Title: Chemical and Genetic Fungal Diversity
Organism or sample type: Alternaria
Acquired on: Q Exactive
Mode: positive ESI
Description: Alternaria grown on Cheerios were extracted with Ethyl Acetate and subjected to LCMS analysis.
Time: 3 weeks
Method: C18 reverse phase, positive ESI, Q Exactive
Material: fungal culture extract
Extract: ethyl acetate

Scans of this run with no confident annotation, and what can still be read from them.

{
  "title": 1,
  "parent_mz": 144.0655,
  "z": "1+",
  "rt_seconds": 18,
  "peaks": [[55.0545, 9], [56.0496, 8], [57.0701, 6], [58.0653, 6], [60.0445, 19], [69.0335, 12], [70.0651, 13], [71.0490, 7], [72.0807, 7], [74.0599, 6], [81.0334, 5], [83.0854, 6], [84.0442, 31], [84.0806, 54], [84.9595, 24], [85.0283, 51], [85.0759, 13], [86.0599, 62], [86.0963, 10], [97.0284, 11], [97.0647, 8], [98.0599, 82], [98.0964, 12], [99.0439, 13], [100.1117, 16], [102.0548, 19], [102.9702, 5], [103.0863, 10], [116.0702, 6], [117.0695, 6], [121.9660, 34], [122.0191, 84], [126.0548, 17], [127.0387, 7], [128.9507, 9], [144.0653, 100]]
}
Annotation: The ion is C6H10NO3+.
Peak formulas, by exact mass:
  55.0545 = C4H7+
  56.0496 = C3H6N+
  57.0701 = C4H9+
  58.0653 = C3H8N+
  60.0445 = C2H6NO+
  69.0335 = C4H5O+
  70.0651 = C4H8N+
  71.0490 = C4H7O+
  72.0807 = C4H10N+
  74.0599 = C3H8NO+
  81.0334 = C5H5O+
  84.0442 = C4H6NO+
  85.0283 = C4H5O2+
  86.0599 = C4H8NO+
  97.0284 = C5H5O2+
  98.0599 = C5H8NO+
  99.0439 = C5H7O2+
  102.0548 = C4H8NO2+
  116.0702 = C5H10NO2+
  126.0548 = C6H8NO2+
  127.0387 = C6H7O3+
  144.0653 = C6H10NO3+ precursor

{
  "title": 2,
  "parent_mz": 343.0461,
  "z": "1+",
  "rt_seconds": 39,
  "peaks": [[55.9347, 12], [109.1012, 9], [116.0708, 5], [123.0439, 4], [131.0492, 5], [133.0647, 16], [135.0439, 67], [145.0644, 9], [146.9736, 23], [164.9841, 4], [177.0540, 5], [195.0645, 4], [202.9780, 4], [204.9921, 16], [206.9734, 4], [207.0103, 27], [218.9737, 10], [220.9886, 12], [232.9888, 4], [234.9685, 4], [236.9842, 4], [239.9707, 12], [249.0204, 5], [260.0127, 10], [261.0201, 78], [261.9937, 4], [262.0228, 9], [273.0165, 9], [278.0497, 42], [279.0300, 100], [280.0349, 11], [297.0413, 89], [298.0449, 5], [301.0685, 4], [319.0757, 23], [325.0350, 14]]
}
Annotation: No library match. Ranked ion formulas (unconfirmed): C13H12N4NaO4S+ (score 0.09, explains 76%). Neutral losses: H2O to 325.0350, CH2O2 to 297.0413, CH2O2 + H2O to 279.0300. Small ions: 116.0708 C5H10NO2+, 109.1012 C8H13+.

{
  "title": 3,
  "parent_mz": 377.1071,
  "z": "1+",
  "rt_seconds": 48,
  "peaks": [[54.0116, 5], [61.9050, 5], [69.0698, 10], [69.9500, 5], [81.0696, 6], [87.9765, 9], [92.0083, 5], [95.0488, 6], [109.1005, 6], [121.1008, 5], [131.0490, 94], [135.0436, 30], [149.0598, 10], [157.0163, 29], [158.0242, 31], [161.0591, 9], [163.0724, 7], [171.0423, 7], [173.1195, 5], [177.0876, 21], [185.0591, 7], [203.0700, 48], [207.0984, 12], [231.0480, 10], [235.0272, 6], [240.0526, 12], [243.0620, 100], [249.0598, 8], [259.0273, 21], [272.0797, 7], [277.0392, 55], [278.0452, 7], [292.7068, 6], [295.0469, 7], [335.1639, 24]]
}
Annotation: Best ion formula, uncertain: C15H21O11+. This ion alone may not settle the call. Much of the strong signal is not assigned to this ion.

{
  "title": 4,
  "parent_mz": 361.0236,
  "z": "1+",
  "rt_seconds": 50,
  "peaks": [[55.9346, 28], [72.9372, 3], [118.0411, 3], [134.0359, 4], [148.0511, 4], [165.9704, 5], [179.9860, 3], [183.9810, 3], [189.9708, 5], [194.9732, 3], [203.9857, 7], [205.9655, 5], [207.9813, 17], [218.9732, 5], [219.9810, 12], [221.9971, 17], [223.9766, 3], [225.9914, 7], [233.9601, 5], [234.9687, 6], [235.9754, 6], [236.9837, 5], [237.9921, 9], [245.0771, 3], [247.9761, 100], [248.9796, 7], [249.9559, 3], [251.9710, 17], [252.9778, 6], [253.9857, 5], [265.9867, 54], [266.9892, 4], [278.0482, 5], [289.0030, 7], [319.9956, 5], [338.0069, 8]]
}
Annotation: Reads as inorganic or metal-containing ion.

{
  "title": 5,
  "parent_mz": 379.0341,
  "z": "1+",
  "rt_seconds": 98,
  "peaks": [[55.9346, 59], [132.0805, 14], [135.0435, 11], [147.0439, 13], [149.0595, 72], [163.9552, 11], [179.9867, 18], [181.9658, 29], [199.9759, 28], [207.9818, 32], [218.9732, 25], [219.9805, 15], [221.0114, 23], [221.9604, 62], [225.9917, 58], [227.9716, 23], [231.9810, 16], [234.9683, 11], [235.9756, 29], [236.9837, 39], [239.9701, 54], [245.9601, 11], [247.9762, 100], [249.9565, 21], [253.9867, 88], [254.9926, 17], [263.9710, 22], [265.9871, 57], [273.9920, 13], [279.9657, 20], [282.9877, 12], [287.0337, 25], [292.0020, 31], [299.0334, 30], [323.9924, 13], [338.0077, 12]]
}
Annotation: Reads as inorganic or metal-containing ion.

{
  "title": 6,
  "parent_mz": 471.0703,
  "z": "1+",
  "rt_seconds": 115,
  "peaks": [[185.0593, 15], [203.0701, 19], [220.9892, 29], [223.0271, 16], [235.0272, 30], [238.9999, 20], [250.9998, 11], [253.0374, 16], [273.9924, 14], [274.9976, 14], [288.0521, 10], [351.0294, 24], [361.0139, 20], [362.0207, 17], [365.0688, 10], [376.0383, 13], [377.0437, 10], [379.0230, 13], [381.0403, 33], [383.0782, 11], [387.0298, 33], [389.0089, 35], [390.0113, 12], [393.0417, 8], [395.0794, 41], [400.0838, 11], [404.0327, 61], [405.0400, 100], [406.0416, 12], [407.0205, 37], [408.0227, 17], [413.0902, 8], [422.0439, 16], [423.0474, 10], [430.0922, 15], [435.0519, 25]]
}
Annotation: Reads as metal adduct ion.

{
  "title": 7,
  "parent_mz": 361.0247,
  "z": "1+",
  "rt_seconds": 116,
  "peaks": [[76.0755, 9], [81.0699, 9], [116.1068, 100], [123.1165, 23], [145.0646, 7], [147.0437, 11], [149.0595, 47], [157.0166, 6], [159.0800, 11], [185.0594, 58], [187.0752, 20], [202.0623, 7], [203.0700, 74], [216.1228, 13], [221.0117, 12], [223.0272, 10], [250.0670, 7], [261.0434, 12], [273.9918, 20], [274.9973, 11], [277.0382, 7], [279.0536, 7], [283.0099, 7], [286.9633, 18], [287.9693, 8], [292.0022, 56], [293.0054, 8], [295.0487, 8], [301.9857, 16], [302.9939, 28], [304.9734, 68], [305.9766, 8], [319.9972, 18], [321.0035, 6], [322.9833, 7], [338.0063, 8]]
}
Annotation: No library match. Formula: undetermined. Small ions: 123.1165 C9H15+, 116.1068 C6H14NO+, 81.0699 C6H9+, 76.0755 C3H10NO+.

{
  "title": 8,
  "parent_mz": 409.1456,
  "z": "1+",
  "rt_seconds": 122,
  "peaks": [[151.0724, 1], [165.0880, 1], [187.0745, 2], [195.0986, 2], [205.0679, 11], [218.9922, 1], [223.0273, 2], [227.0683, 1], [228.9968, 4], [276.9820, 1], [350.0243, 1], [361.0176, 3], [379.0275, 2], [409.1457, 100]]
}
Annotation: Best ion formula, uncertain: C18H26NaO9+.
Peak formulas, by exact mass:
  151.0724 = C7H12NaO2+
  165.0880 = C8H14NaO2+
  187.0745 = C12H11O2+
  195.0986 = C9H16NaO3+
  205.0679 = C6H14NaO6+
  227.0683 = C12H12NaO3+
  228.9968 = C8H5O8+
  409.1457 = C18H26NaO9+ precursor

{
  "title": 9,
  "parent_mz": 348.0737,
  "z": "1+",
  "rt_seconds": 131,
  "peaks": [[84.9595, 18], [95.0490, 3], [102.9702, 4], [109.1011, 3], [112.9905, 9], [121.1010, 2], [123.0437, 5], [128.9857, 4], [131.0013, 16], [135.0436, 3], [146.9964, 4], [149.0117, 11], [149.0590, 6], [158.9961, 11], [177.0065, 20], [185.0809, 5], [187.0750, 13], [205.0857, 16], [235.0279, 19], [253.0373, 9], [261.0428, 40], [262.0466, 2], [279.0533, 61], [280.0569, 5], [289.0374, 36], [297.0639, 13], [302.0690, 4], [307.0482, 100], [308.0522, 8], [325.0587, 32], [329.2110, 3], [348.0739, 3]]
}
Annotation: Best ion formula, uncertain: C16H15ClN3O4+.
Peak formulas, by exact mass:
  112.9905 = C4H2ClN2+
  123.0437 = C7H7O2+
  131.0013 = C4H4ClN2O+
  149.0117 = C4H6ClN2O2+
  149.0590 = C9H9O2+
  158.9961 = C5H4ClN2O2+
  177.0065 = C5H6ClN2O3+
  187.0750 = C12H11O2+
  205.0857 = C12H13O3+
  253.0373 = C11H10ClN2O3+
  261.0428 = C13H10ClN2O2+
  279.0533 = C13H12ClN2O3+
  289.0374 = C14H10ClN2O3+
  307.0482 = C14H12ClN2O4+
  348.0739 = C16H15ClN3O4+ precursor

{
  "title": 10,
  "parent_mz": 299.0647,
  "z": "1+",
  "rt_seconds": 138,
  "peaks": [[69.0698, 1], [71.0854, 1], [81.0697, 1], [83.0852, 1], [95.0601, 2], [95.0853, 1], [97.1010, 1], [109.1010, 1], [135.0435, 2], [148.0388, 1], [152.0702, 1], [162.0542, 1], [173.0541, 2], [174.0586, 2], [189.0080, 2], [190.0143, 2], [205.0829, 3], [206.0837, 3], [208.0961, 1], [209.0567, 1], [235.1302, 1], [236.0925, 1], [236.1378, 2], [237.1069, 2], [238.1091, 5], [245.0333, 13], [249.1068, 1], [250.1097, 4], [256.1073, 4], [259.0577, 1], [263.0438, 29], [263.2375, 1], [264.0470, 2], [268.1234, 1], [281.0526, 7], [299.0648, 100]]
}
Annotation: Best ion formula, uncertain: C11H17NaO6P+.
Peak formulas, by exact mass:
  69.0698 = C5H9+
  71.0854 = C5H11+
  81.0697 = C6H9+
  83.0852 = C6H11+
  95.0853 = C7H11+
  135.0435 = C8H7O2+
  205.0829 = C10H14NaO3+
  299.0648 = C11H17NaO6P+ precursor

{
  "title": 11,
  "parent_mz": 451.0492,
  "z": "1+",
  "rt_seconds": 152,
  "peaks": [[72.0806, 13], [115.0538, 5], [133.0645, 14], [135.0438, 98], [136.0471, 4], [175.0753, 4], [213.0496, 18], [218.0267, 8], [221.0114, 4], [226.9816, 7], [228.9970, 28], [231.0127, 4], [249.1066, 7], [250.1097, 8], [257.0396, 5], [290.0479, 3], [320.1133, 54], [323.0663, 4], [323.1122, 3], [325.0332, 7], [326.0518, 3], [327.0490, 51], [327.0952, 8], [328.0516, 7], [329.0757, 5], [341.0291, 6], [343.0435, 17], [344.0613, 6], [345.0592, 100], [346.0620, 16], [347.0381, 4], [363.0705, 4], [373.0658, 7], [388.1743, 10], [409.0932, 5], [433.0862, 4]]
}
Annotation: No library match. Formula: undetermined. Small ions: 115.0538 C9H7+, 72.0806 C4H10N+.

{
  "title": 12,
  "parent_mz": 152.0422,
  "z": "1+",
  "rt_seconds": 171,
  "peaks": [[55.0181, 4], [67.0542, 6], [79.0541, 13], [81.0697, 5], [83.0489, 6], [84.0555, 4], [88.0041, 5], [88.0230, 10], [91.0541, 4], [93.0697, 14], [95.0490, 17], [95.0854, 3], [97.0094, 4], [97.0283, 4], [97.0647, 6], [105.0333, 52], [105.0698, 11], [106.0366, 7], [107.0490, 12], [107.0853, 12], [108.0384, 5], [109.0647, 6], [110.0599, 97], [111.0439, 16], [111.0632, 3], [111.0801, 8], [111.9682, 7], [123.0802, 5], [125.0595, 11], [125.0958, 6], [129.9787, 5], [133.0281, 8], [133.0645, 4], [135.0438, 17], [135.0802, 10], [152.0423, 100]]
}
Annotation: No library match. Formula: undetermined. Small ions: 83.0489 C5H7O+.

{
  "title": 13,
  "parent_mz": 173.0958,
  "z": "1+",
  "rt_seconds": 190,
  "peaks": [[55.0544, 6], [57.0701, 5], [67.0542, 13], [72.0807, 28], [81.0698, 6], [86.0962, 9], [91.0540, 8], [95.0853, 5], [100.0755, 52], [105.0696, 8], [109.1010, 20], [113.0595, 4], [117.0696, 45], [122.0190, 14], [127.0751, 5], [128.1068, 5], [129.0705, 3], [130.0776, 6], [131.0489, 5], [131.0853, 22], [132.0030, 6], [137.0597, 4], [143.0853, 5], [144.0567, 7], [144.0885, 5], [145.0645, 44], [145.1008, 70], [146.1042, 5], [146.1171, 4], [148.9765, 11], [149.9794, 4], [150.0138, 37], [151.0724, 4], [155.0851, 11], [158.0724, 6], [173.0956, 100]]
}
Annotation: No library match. Formula: undetermined. Neutral losses: H2O to 155.0851, CO to 145.1008, C2H4 to 145.0645, C2H2O to 131.0853. Small ions: 155.0851 C12H11+, 145.1008 C11H13+, 143.0853 C11H11+, 131.0853 C10H11+, 117.0696 C9H9+, 109.1010 C8H13+, 105.0696 C8H9+, 95.0853 C7H11+, 91.0540 C7H7+, 81.0698 C6H9+, 67.0542 C5H7+, 57.0701 C4H9+, 55.0544 C4H7+.

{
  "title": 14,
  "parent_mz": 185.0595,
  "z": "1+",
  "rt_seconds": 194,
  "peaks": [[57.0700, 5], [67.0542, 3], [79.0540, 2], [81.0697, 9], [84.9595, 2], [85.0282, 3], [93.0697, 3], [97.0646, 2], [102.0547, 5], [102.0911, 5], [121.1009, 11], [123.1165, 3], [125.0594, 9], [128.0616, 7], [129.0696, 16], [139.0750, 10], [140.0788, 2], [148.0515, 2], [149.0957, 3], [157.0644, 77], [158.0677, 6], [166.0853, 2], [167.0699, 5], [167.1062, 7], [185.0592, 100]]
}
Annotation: Ion C12H9O2+, likely [M+H]+ of C12H8O2; structure open.
Peak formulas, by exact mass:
  129.0696 = C10H9+
  157.0644 = C11H9O+
  185.0592 = C12H9O2+ precursor

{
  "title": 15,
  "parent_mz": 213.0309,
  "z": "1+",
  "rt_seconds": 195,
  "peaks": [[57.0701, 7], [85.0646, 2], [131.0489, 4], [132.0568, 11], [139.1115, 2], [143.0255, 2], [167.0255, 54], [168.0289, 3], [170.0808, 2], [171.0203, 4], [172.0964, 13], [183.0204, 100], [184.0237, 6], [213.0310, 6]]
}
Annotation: Best ion formula, uncertain: C10H10ClO3+.
Peak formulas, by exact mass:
  132.0568 = C9H8O+•
  167.0255 = C9H8ClO+
  183.0204 = C9H8ClO2+
  213.0310 = C10H10ClO3+ precursor

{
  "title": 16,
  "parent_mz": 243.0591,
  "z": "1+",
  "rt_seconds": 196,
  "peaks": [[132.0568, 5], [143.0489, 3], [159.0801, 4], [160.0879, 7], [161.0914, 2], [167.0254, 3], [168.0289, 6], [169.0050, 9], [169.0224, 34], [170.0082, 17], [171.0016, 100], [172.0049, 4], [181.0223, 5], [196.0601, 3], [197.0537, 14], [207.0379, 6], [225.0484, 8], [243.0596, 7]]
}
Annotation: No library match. Formula: undetermined. Neutral losses: CH2O2 to 197.0537. Small ions: 170.0082 C6H4NO5+.
